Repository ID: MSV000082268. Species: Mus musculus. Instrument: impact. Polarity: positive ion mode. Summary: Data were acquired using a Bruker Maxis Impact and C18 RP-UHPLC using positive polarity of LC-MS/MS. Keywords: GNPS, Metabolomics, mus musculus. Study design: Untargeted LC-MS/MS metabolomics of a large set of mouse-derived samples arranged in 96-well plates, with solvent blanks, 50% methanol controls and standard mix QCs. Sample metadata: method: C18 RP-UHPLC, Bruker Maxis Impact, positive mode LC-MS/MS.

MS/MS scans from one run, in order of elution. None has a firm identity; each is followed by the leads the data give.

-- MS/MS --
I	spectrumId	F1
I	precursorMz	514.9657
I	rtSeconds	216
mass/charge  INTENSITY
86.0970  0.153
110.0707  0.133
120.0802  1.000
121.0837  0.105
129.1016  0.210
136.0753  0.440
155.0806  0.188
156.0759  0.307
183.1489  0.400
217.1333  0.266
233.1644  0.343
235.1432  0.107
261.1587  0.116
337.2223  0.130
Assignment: By mass alone: 156.0759 C6H10N3O2+, 110.0707 C5H8N3+, 86.0970 C5H12N+. Possible markers: 86.0970 (leucine or isoleucine immonium).

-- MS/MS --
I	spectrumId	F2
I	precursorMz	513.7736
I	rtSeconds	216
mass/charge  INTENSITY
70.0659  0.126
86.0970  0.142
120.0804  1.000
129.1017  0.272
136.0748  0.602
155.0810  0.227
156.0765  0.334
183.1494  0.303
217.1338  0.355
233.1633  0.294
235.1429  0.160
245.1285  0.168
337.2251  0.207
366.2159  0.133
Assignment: By mass alone: 156.0765 C6H10N3O2+, 86.0970 C5H12N+, 70.0659 C4H8N+.

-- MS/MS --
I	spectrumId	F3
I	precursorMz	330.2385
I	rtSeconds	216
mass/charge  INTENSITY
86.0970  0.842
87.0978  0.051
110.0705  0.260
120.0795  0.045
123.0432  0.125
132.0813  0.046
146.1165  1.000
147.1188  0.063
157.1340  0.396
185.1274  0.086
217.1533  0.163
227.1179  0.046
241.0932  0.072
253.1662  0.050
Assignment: Likely formula C16H31N3O4 ([M+H]+, ion C16H32N3O4+). This scan alone may not settle the call. (p = 0.82).
Peak formulas, by exact mass: 157.1340: C8H17N2O+; 132.0813: C9H10N+; 123.0432: C7H7O2+; 110.0705: C5H8N3+; 86.0970: C5H12N+

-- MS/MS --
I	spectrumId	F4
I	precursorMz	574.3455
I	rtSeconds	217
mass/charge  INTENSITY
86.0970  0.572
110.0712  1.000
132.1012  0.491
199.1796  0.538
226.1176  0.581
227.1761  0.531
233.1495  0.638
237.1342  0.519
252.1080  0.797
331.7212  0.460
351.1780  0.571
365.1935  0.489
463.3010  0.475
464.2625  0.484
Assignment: Ion formula probably C26H48N5O9+. The call may need more than this one scan. (p = 0.55).
Peak formulas, by exact mass: 463.3010: C22H43N2O8+; 365.1935: C15H29N2O8+; 233.1495: C10H21N2O4+; 227.1761: C12H23N2O2+; 226.1176: C10H16N3O3+; 199.1796: C11H23N2O+; 132.1012: C6H14NO2+; 110.0712: C5H8N3+; 86.0970: C5H12N+

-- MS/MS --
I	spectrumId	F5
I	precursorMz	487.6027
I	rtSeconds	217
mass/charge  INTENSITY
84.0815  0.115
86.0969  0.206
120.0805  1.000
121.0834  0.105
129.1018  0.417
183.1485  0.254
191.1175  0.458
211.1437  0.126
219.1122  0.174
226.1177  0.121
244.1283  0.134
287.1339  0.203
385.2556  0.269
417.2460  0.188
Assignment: By mass alone: 86.0969 C5H12N+, 84.0815 C5H10N+. Possible markers: 86.0969 (leucine or isoleucine immonium).

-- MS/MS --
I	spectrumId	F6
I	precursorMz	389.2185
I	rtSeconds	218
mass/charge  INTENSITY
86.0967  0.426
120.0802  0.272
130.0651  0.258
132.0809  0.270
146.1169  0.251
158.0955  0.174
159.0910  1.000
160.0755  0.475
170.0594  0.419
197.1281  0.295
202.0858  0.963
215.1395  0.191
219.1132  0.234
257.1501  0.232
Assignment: Tentatively CC(C)CC(N)C(=O)NC(C)C(=O)NC(Cc1c[nH]c2ccccc12)C(=O)O or a related isomer (C20H28N4O4, [M+H]+). This scan alone may not settle the call. (p = 0.51).
Peak formulas, by exact mass: 257.1501: C12H21N2O4+; 219.1132: C12H15N2O2+; 215.1395: C10H19N2O3+; 202.0858: C12H12NO2+; 197.1281: C10H17N2O2+; 170.0594: C11H8NO+; 160.0755: C10H10NO+; 159.0910: C10H11N2+; 158.0955: C11H12N+; 146.1169: C7H16NO2+; 132.0809: C9H10N+; 130.0651: C9H8N+; 86.0967: C5H12N+

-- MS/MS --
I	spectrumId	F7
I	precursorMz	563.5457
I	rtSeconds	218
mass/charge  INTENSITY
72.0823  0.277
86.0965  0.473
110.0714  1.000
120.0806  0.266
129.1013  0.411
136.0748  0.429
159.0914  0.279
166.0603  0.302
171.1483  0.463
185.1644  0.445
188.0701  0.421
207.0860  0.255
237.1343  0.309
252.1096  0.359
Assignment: By mass alone: 159.0914 C10H11N2+, 86.0965 C5H12N+. Possible markers: 159.0914 (tryptophan immonium), 86.0965 (leucine or isoleucine immonium).

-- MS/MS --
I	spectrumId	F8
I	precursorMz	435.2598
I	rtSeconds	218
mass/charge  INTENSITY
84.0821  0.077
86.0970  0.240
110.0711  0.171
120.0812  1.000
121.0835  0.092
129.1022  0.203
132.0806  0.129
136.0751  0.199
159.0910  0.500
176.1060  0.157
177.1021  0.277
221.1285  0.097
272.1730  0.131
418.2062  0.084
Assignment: Likely formula C22H34N4O5 ([M+H]+, ion C22H35N4O5+). This scan alone may not settle the call. (p = 0.82).
Peak formulas, by exact mass: 221.1285: C12H17N2O2+; 177.1021: C10H13N2O+; 159.0910: C10H11N2+; 136.0751: C8H10NO+; 132.0806: C9H10N+; 110.0711: C5H8N3+; 86.0970: C5H12N+
Structure candidates for C22H34N4O5 [M+H]+, most likely first: CC(C)CC(NC(=O)C(Cc1ccccc1)NC(=O)CN)C(=O)NC(C(=O)O)C(C)C (in silico), p=15%; none of these, p=85%

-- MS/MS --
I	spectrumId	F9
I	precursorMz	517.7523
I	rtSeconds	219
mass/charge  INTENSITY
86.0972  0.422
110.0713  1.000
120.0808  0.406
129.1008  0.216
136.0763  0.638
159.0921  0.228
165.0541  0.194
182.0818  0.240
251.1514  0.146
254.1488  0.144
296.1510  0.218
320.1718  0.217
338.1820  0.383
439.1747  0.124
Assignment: By mass alone: 159.0921 C10H11N2+, 136.0763 C8H10NO+, 110.0713 C5H8N3+, 86.0972 C5H12N+. Possible markers: 159.0921 (tryptophan immonium), 136.0763 (tyrosine immonium), 110.0713 (histidine immonium).

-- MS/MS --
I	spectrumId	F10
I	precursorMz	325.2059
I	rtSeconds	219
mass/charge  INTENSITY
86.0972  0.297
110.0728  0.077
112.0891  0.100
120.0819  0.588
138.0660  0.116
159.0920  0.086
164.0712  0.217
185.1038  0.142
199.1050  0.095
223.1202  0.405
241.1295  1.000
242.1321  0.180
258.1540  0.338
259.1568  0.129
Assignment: By mass alone: 138.0660 C6H8N3O+, 86.0972 C5H12N+. Possible markers: 86.0972 (leucine or isoleucine immonium).

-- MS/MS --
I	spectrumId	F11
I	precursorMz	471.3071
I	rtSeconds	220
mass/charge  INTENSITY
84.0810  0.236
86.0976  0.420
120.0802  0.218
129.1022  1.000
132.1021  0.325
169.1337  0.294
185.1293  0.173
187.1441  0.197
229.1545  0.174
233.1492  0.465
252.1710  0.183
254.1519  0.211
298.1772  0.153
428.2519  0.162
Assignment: By mass alone: 169.1337 C9H17N2O+, 132.1021 C6H14NO2+, 84.0810 C5H10N+. Possible markers: 84.0810 (lysine or pipecolate immonium).

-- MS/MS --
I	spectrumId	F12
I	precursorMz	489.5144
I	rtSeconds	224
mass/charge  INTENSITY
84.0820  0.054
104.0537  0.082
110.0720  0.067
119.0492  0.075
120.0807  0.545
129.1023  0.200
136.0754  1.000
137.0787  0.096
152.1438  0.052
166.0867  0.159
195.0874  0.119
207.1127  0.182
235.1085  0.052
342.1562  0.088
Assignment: By mass alone: 152.1438 C10H18N+.

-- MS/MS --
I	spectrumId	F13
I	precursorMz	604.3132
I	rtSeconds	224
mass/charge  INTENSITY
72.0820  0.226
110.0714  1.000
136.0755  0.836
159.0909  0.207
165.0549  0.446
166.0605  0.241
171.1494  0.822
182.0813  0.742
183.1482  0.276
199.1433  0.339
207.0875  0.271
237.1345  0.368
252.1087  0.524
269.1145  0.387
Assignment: By mass alone: 171.1494 C9H19N2O+, 159.0909 C10H11N2+. Possible markers: 159.0909 (tryptophan immonium).

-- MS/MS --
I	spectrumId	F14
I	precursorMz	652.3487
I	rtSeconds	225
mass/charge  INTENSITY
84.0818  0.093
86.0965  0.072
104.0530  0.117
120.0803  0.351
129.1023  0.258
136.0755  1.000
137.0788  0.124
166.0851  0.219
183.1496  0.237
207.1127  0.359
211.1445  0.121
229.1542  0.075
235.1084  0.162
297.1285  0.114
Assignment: By mass alone: 86.0965 C5H12N+.

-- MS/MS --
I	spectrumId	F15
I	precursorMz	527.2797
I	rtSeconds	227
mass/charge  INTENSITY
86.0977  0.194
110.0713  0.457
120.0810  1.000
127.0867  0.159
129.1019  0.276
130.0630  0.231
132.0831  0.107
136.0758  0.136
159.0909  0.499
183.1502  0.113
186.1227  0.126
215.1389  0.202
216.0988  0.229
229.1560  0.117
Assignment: By mass alone: 159.0909 C10H11N2+, 136.0758 C8H10NO+, 127.0867 C6H11N2O+, 110.0713 C5H8N3+. Possible markers: 159.0909 (tryptophan immonium), 110.0713 (histidine immonium).
